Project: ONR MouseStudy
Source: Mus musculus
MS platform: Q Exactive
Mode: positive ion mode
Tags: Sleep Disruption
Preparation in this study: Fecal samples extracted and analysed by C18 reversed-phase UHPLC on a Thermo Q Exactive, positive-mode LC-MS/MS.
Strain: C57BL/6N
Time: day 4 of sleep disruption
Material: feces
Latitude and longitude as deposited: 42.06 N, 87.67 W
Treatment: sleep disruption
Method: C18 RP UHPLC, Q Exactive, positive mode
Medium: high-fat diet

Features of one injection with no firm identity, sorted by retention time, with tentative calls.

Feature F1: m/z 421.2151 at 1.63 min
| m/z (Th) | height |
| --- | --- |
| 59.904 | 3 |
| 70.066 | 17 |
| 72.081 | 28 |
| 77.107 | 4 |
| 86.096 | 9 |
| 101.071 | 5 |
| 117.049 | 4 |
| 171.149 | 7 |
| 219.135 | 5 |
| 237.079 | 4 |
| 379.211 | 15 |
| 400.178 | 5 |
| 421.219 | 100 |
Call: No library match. No confident formula. By mass alone: 101.071 C4H9N2O+, 86.096 C5H12N+, 72.081 C4H10N+, 70.066 C4H8N+. Possible markers: 86.096 (leucine or isoleucine immonium), 70.066 (proline immonium).

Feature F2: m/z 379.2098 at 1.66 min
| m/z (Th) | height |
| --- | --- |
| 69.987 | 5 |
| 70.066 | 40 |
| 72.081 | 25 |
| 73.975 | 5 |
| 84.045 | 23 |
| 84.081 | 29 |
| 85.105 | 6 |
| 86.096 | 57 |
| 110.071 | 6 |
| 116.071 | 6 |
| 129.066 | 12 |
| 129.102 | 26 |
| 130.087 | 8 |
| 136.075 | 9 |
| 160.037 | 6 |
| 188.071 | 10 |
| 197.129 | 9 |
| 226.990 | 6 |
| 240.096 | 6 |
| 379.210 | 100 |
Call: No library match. No confident formula. By mass alone: 129.066 C5H9N2O2+, 116.071 C5H10NO2+, 110.071 C5H8N3+, 86.096 C5H12N+, 84.081 C5H10N+, 84.045 C4H6NO+, 72.081 C4H10N+, 70.066 C4H8N+. Possible markers: 86.096 (leucine or isoleucine immonium), 84.081 (lysine or pipecolate immonium), 84.045 (glutamate or glutamine fragment).

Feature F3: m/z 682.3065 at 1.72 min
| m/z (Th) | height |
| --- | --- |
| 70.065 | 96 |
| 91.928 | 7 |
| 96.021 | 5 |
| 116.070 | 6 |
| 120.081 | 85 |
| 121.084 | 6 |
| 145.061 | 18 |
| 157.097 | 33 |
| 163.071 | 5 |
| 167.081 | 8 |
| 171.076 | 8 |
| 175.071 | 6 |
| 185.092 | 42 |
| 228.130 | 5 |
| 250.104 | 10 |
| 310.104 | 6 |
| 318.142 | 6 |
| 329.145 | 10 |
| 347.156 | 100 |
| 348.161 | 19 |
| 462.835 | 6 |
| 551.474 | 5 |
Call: Ion C29H44N7O12+, likely [M+H]+ of C29H43N7O12; structure open. Confidence 0.90.
Candidates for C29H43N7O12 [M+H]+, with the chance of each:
  0.14 CC(O)C(NC(=O)C(N)CO)C(=O)NC(Cc1ccccc1)C(=O)N1CCCC1C(=O)NC(CO)C(=O)NC(CO)C(=O)NCC(=O)O (in silico)
  0.03 CC(O)C(N)C(=O)NC(CO)C(=O)NC(Cc1ccccc1)C(=O)N1CCCC1C(=O)NC(CO)C(=O)NC(CO)C(=O)NCC(=O)O (in silico)
  0.83 other
Peaks:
  70.065: C4H8N+
  116.070: C5H10NO2+
  120.081: C8H10N+
  145.061: C5H9N2O3+
  157.097: C7H13N2O2+
  163.071: C5H11N2O4+
  167.081: C8H11N2O2+
  171.076: C7H11N2O3+
  175.071: C6H11N2O4+
  185.092: C8H13N2O3+
  228.130: C5H18N5O5+
  318.142: C11H20N5O6+

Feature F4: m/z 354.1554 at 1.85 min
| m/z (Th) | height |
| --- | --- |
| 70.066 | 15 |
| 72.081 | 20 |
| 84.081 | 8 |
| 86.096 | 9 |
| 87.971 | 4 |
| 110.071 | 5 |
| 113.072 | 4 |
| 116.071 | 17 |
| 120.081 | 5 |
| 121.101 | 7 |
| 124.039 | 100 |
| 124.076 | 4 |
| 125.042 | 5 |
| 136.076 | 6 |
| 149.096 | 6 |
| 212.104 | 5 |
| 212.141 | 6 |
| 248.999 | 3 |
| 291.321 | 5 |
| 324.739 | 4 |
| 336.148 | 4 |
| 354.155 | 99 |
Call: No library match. No confident formula. By mass alone: 121.101 C9H13+, 116.071 C5H10NO2+, 86.096 C5H12N+, 84.081 C5H10N+, 72.081 C4H10N+, 70.066 C4H8N+.

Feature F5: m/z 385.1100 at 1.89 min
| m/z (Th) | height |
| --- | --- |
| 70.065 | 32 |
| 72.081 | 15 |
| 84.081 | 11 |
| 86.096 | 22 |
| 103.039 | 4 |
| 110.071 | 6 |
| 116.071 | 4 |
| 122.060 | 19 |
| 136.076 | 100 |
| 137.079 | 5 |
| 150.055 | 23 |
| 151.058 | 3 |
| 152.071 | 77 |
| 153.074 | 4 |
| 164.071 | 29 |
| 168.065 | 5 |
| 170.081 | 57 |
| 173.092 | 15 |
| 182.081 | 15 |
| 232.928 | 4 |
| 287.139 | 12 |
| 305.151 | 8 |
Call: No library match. No confident formula. By mass alone: 86.096 C5H12N+, 84.081 C5H10N+, 72.081 C4H10N+, 70.065 C4H8N+. Possible markers: 86.096 (leucine or isoleucine immonium), 70.065 (proline immonium).

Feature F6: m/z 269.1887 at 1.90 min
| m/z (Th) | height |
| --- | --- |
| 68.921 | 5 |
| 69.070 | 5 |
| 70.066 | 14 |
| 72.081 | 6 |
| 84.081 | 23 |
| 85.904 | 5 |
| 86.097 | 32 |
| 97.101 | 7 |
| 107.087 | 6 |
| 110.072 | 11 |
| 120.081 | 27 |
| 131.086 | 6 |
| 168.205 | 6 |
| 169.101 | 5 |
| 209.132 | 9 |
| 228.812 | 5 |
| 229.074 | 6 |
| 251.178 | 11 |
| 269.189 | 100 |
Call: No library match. No confident formula. Mass differences fit H2O to 251.178. By mass alone: 169.101 C13H13+, 131.086 C10H11+, 97.101 C7H13+, 69.070 C5H9+.

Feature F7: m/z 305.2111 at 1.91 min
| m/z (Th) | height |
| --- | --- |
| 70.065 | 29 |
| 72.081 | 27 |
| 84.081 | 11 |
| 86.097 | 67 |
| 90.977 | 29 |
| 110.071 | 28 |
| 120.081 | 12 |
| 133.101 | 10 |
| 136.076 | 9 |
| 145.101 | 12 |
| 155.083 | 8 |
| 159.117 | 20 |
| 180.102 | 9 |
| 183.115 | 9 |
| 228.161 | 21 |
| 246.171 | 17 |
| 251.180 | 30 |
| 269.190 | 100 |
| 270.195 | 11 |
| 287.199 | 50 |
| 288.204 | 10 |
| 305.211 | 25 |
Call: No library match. No confident formula. Mass differences fit 2 H2O to 269.190, 3 H2O to 251.180. By mass alone: 159.117 C12H15+, 145.101 C11H13+, 133.101 C10H13+, 86.097 C5H12N+, 84.081 C5H10N+, 72.081 C4H10N+, 70.065 C4H8N+. Possible markers: 86.097 (leucine or isoleucine immonium), 70.065 (proline immonium).

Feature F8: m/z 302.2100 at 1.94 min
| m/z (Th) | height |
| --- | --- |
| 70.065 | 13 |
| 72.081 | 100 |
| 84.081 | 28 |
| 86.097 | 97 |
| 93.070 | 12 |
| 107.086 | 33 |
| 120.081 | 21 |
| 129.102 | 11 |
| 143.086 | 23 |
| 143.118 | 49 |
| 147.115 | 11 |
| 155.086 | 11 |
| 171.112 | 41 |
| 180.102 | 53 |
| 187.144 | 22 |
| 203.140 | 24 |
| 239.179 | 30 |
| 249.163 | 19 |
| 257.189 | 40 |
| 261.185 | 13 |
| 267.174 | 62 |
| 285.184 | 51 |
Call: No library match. Formula candidates: C19H28NO2+ (score 0.63, explains 80%). Under C19H28NO2+: assigned ions: 285.184 C19H25O2+, 267.174 C19H23O+, 261.185 C17H25O2+, 257.189 C18H25O+, 249.163 C19H21+, 239.179 C18H23+, 180.102 C10H14NO2+, 155.086 C12H11+, 143.086 C11H11+, 107.086 C8H11+, 93.070 C7H9+. Mass differences fit NH3 to 285.184, H2O + NH3 to 267.174, CH3NO to 257.189.

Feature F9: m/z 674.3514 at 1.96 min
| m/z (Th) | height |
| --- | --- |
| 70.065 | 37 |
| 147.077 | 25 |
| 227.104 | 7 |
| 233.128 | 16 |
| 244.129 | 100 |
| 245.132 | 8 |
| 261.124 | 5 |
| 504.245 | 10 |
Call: [M+H]+ of C32H47N7O9; a weak lead is CC(N)C(=O)NC(C(=O)N1CCCC1C(=O)NC(Cc1ccc(O)cc1)C(=O)N1CCCC1C(=O)NC(CCC(N)=O)C(=O)O)C(C)C or something close to it. Likely class: Carboxylic acids and derivatives. Confidence 0.56.
Candidates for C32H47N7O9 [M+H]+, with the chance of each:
  0.56 CC(N)C(=O)NC(C(=O)N1CCCC1C(=O)NC(Cc1ccc(O)cc1)C(=O)N1CCCC1C(=O)NC(CCC(N)=O)C(=O)O)C(C)C
  0.44 other
Peaks:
  70.065: C4H8N+
  147.077: C5H11N2O3+
  233.128: C13H17N2O2+
  261.124: C14H17N2O3+
  504.245: C24H34N5O7+

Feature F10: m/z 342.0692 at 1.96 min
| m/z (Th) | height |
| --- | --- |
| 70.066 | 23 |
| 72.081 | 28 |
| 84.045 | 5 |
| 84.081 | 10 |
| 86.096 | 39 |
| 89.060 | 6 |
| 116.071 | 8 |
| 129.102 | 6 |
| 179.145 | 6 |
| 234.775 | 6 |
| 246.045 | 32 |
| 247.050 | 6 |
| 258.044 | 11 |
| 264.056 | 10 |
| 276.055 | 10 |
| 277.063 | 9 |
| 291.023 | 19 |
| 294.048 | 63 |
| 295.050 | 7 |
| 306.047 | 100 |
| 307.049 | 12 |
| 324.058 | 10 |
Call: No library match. No confident formula. Mass differences fit H2O to 324.058, 2 H2O to 306.047. By mass alone: 116.071 C5H10NO2+, 89.060 C4H9O2+, 86.096 C5H12N+, 84.081 C5H10N+, 72.081 C4H10N+, 70.066 C4H8N+. Possible markers: 86.096 (leucine or isoleucine immonium), 70.066 (proline immonium).

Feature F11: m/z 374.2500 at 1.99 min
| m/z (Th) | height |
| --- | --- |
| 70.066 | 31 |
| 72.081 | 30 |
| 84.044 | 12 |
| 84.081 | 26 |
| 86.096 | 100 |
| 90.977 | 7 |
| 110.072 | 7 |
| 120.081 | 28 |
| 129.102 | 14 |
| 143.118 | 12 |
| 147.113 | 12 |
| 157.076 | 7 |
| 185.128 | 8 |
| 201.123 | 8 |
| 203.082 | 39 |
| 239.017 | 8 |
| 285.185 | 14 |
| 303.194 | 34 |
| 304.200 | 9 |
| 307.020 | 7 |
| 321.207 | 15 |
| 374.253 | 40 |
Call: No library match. No confident formula. By mass alone: 157.076 C10H9N2+, 120.081 C8H10N+, 86.096 C5H12N+, 84.081 C5H10N+, 84.044 C4H6NO+, 72.081 C4H10N+, 70.066 C4H8N+. Possible markers: 120.081 (phenylalanine immonium), 86.096 (leucine or isoleucine immonium), 84.081 (lysine or pipecolate immonium).

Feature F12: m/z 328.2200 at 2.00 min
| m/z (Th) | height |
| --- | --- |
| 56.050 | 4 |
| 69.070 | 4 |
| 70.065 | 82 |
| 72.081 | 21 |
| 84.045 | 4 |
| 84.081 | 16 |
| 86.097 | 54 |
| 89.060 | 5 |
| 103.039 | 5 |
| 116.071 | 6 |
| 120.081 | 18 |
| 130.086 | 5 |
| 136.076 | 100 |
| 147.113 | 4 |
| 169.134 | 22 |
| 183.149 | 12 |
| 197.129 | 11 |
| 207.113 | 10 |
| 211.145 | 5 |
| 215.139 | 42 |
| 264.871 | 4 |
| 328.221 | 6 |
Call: Ion C16H30N3O4+, likely [M+H]+ of C16H29N3O4; structure open. Confidence 0.71.
Candidates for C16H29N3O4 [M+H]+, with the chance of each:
  0.05 CCC(C)C(NC(=O)C1CCCN1C(=O)C(N)C(C)C)C(=O)O
  0.05 Diprotin B, CC(C)CC(NC(=O)C1CCCN1C(=O)C(N)C(C)C)C(=O)O
  0.05 Ile-Pro-Val, CCC(C)C(N)C(=O)N1CCCC1C(=O)NC(C(=O)O)C(C)C
  0.85 other
Peaks:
  56.050: C3H6N+
  69.070: C5H9+
  70.065: C4H8N+
  72.081: C4H10N+
  84.045: C4H6NO+
  84.081: C5H10N+
  86.097: C5H12N+
  103.039: C4H7O3+
  116.071: C5H10NO2+
  120.081: C8H10N+
  130.086: C6H12NO2+
  136.076: C8H10NO+
  147.113: C6H15N2O2+
  169.134: C9H17N2O+
  183.149: C10H19N2O+
  197.129: C10H17N2O2+
  211.145: C11H19N2O2+
  215.139: C10H19N2O3+
  328.221: C16H30N3O4+ precursor

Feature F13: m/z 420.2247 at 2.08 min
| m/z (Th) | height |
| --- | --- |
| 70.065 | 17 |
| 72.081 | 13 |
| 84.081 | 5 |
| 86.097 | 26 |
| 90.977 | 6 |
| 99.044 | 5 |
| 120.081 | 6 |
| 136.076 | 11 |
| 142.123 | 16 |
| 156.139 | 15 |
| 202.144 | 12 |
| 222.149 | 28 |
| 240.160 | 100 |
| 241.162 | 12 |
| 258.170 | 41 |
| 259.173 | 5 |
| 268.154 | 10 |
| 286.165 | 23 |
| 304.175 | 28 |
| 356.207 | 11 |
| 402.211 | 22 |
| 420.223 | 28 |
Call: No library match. Formula candidates: C19H34NO9+ (score 0.76, explains 90%). The first would be C19H33NO9 as [M+H]+. Under C19H34NO9+: peaks explained: 402.211 C19H32NO8+, 356.207 C18H30NO6+, 304.175 C14H26NO6+, 286.165 C14H24NO5+, 268.154 C14H22NO4+, 258.170 C13H24NO4+, 240.160 C13H22NO3+, 222.149 C13H20NO2+, 202.144 C10H20NO3+, 156.139 C9H18NO+, 142.123 C8H16NO+, 136.076 C8H10NO+, 120.081 C8H10N+, 99.044 C5H7O2+, 86.097 C5H12N+, 84.081 C5H10N+, 72.081 C4H10N+, 70.065 C4H8N+.

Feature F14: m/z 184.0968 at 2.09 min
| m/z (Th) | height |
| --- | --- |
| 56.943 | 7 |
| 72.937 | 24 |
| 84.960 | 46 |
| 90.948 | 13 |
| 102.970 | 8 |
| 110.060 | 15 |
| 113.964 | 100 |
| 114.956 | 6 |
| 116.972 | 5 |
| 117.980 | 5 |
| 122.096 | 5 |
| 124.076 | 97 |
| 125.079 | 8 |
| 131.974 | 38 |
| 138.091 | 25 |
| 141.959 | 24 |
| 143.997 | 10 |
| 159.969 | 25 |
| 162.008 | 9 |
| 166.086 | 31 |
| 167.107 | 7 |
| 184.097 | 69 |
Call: The ion is C9H14NO3+. A better scan would help confirm this. Much of the strong signal is not assigned to this ion.

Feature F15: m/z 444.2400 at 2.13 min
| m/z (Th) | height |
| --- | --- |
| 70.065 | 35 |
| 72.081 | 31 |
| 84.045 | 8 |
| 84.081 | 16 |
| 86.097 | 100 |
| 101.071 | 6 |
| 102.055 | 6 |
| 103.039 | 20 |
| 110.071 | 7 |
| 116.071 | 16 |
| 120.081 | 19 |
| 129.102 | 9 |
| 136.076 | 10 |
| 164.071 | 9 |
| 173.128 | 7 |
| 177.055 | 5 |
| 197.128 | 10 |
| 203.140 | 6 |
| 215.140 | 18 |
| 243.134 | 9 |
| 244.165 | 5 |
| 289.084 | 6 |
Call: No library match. No confident formula. By mass alone: 120.081 C8H10N+, 116.071 C5H10NO2+, 103.039 C4H7O3+, 102.055 C4H8NO2+, 101.071 C4H9N2O+, 86.097 C5H12N+, 84.081 C5H10N+, 84.045 C4H6NO+, 72.081 C4H10N+, 70.065 C4H8N+. Possible markers: 120.081 (phenylalanine immonium), 86.097 (leucine or isoleucine immonium), 84.081 (lysine or pipecolate immonium).

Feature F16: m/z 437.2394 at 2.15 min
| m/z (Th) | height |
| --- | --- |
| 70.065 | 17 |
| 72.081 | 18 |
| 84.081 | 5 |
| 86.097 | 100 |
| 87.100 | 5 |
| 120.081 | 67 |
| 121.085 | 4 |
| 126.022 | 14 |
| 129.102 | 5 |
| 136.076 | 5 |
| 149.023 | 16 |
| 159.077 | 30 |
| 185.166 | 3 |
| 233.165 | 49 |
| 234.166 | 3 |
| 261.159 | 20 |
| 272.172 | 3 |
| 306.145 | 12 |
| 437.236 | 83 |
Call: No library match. No confident formula. By mass alone: 120.081 C8H10N+, 86.097 C5H12N+, 72.081 C4H10N+, 70.065 C4H8N+. Possible markers: 120.081 (phenylalanine immonium), 86.097 (leucine or isoleucine immonium), 70.065 (proline immonium).

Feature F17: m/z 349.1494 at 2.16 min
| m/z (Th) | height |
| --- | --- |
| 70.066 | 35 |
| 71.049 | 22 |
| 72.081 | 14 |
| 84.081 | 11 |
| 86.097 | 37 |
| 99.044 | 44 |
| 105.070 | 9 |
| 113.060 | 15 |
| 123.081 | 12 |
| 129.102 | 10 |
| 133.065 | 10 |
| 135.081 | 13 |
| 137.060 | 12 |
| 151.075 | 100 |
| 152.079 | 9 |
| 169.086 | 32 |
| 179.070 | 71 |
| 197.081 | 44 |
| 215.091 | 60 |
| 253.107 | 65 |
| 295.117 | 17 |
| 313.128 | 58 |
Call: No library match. No confident formula. Mass differences fit 2 H2O to 313.128, 3 H2O to 295.117, C6H12O6 to 169.086. By mass alone: 105.070 C8H9+, 86.097 C5H12N+, 84.081 C5H10N+, 72.081 C4H10N+, 71.049 C4H7O+, 70.066 C4H8N+. Possible markers: 86.097 (leucine or isoleucine immonium), 70.066 (proline immonium).

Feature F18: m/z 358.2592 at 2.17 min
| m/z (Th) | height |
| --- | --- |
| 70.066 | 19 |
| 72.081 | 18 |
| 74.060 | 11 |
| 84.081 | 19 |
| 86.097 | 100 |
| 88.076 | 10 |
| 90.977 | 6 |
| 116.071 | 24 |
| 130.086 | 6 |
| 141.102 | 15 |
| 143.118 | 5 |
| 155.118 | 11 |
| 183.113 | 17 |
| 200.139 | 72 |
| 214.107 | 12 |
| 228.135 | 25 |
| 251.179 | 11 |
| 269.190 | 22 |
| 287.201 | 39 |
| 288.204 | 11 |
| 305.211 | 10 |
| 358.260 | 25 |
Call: Best ion formula, uncertain: C19H36NO5+. A better scan would help confirm this. Confidence 0.75.
Peaks:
  70.066: C4H8N+
  72.081: C4H10N+
  74.060: C3H8NO+
  84.081: C5H10N+
  86.097: C5H12N+
  88.076: C4H10NO+
  116.071: C5H10NO2+
  130.086: C6H12NO2+
  214.107: C10H16NO4+
  269.190: C19H25O+ (H11NO4 lost)
  287.201: C19H27O2+ (H9NO3 lost)
  305.211: C19H29O3+ (2 H2O + NH3 lost)
  358.260: C19H36NO5+ precursor

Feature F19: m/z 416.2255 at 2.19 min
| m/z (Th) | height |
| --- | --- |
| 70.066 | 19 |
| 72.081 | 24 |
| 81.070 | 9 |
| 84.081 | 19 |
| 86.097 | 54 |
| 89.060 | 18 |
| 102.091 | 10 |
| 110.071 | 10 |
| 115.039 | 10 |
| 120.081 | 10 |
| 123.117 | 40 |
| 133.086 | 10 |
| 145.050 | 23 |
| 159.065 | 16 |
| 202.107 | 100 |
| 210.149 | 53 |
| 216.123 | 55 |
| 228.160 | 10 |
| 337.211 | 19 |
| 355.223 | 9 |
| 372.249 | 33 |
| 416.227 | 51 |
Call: Ion C20H34NO8+, likely [M+H]+ of C20H33NO8; structure open. A better scan would help confirm this. Confidence 0.73.
Peaks:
  70.066: C4H8N+
  72.081: C4H10N+
  81.070: C6H9+
  84.081: C5H10N+
  86.097: C5H12N+
  89.060: C4H9O2+
  102.091: C5H12NO+
  115.039: C5H7O3+
  120.081: C8H10N+
  123.117: C9H15+
  133.086: C6H13O3+
  145.050: C6H9O4+
  159.065: C7H11O4+
  202.107: C9H16NO4+
  210.149: C12H20NO2+
  216.123: C10H18NO4+
  228.160: C12H22NO3+
  416.227: C20H34NO8+ precursor

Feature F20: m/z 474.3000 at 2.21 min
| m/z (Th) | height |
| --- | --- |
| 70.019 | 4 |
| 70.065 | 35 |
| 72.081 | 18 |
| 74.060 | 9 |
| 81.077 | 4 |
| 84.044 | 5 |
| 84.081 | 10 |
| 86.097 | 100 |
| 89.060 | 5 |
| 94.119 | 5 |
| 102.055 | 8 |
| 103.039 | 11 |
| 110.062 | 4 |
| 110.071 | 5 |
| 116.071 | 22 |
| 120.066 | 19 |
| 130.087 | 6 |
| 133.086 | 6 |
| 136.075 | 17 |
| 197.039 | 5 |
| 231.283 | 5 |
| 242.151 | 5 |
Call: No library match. Formula candidates: C31H40NO3+ (score 0.48, explains 84%). By mass alone: 130.087 C6H12NO2+, 120.066 C4H10NO3+, 116.071 C5H10NO2+, 103.039 C4H7O3+, 102.055 C4H8NO2+, 89.060 C4H9O2+, 86.097 C5H12N+, 84.081 C5H10N+, 74.060 C3H8NO+, 72.081 C4H10N+, 70.065 C4H8N+. Possible markers: 86.097 (leucine or isoleucine immonium), 70.065 (proline immonium).

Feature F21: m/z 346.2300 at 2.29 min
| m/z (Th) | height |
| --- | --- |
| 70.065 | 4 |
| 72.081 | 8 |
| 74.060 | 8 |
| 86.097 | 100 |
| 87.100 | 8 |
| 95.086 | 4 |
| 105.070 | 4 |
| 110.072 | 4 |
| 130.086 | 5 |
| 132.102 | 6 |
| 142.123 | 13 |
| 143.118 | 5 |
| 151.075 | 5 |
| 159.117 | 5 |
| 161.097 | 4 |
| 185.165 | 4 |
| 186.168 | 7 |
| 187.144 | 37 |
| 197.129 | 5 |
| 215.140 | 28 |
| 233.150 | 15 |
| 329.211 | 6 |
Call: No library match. No confident formula. By mass alone: 142.123 C8H16NO+, 86.097 C5H12N+, 74.060 C3H8NO+, 72.081 C4H10N+. Possible markers: 86.097 (leucine or isoleucine immonium).

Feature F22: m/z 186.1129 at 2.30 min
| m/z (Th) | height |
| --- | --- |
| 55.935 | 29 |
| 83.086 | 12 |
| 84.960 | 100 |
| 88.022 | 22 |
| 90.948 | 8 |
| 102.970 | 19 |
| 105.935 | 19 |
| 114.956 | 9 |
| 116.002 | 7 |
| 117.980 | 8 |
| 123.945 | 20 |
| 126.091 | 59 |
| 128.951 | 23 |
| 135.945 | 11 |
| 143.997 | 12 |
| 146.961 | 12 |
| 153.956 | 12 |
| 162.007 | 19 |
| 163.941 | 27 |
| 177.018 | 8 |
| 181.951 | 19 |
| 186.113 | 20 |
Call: Ion C9H16NO3+, likely [M+H]+ of C9H15NO3; structure open. Much of the strong signal is not assigned to this ion.
